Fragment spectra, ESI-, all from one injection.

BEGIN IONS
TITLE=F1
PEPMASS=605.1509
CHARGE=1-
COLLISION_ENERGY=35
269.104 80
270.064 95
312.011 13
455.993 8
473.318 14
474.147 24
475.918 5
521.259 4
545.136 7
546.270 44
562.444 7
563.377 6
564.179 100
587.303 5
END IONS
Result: Best ion formula, uncertain: C28H29O15-. This scan alone may not settle the call. Much of the strong signal is not assigned to this ion. Elutes at 78.6 min.

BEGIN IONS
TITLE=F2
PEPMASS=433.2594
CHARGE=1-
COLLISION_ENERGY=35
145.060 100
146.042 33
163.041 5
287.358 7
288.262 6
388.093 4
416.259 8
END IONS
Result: Best ion formula, uncertain: C25H37O6-. This scan alone may not settle the call. Much of the strong signal is not assigned to this ion. Elutes at 79.0 min.

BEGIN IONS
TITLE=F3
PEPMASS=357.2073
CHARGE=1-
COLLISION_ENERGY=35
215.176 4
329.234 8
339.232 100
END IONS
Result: Best ion formula, uncertain: C22H29O4-. This scan alone may not settle the call. Much of the strong signal is not assigned to this ion. Elutes at 78.7 min.

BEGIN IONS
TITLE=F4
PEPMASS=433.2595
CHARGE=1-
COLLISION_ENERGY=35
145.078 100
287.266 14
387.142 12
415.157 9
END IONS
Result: Best ion formula, uncertain: C25H37O6-. This scan alone may not settle the call. Much of the strong signal is not assigned to this ion. Elutes at 79.0 min.

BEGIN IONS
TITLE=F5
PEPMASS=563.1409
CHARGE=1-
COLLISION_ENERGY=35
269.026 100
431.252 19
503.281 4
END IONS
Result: Best ion formula, uncertain: C26H27O14-. This scan alone may not settle the call. Elutes at 78.7 min.

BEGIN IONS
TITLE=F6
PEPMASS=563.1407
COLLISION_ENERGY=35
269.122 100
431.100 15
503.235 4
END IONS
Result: Neutral losses: C5H8O4 to 431.100. Best ion formula, uncertain: C26H27O14-. This scan alone may not settle the call. Elutes at 78.7 min.

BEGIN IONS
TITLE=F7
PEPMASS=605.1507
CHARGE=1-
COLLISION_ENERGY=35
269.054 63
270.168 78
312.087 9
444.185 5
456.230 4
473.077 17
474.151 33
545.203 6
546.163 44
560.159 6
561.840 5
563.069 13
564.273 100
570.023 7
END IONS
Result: Composition C28H29O15-; not identified further. This scan alone may not settle the call. Much of the strong signal is not assigned to this ion. Elutes at 78.7 min.

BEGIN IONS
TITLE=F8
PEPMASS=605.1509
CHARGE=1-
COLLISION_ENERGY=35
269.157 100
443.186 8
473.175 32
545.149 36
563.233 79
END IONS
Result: Best ion formula, uncertain: C28H29O15-. This scan alone may not settle the call. Elutes at 78.8 min.

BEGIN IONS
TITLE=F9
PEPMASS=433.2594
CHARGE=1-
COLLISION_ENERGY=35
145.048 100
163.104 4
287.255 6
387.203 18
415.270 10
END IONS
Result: Best ion formula, uncertain: C25H37O6-. This scan alone may not settle the call. Much of the strong signal is not assigned to this ion. Elutes at 78.9 min.

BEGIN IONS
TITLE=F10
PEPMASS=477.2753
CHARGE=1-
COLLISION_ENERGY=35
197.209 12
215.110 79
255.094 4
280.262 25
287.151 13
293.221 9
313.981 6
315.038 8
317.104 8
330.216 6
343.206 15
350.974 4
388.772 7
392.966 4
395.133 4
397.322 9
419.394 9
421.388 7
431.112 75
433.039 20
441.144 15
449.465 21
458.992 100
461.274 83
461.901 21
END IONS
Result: Fragments: 343.206 C25H27O-, 255.094 C18H11N2-. Best ion formula, uncertain: C29H37N2O4-. Much of the strong signal is not assigned to this ion. Elutes at 78.8 min.

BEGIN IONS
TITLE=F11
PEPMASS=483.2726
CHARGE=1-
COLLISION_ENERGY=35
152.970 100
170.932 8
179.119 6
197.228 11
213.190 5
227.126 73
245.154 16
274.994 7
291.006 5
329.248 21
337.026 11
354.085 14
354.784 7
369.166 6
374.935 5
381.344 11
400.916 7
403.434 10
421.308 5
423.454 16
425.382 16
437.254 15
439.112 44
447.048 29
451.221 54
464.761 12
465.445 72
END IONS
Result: Best ion formula, uncertain: C22H44O9P-. This scan alone may not settle the call. Much of the strong signal is not assigned to this ion. Elutes at 78.6 min.

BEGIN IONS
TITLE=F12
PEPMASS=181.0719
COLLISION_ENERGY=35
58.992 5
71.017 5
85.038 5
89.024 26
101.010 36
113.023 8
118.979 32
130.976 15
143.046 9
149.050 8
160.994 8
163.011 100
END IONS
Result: Ion C6H13O6-, likely [M-H]- of C6H14O6; structure open. Much of the strong signal is not assigned to this ion. The spectrum may be mixed. Elutes at 79.0 min.

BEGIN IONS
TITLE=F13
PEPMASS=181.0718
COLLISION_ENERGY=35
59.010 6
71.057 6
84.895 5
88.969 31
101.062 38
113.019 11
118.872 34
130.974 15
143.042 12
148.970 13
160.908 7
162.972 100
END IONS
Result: Best ion formula, uncertain: C6H13O6-. This scan alone may not settle the call. Much of the strong signal is not assigned to this ion. Elutes at 79.0 min.

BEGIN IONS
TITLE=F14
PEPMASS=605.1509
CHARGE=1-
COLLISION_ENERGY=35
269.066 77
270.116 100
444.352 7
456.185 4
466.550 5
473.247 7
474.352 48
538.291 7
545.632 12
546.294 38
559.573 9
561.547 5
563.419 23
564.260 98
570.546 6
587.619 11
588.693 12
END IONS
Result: Best ion formula, uncertain: C28H29O15-. Much of the strong signal is not assigned to this ion. Elutes at 78.6 min.

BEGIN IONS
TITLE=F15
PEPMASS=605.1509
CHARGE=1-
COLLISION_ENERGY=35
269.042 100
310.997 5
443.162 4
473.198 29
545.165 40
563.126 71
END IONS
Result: Best ion formula, uncertain: C28H29O15-. This scan alone may not settle the call. Elutes at 78.9 min.

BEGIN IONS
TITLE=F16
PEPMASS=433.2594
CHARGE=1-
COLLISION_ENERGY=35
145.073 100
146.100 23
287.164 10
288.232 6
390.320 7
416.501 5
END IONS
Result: Best ion formula, uncertain: C25H37O6-. This scan alone may not settle the call. Elutes at 79.1 min.

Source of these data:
Listed for the study as a whole: Petroselinum crispum, blank sample
MS platform: LTQ-FT (Thermo Fisher Scientific)
Sample: cultivar: Paramount; treatment: greenhouse grown, 15N labeled; organism: Petroselinum crispum; tissue: shoot
Dataset: LC-MS analysis of parsley
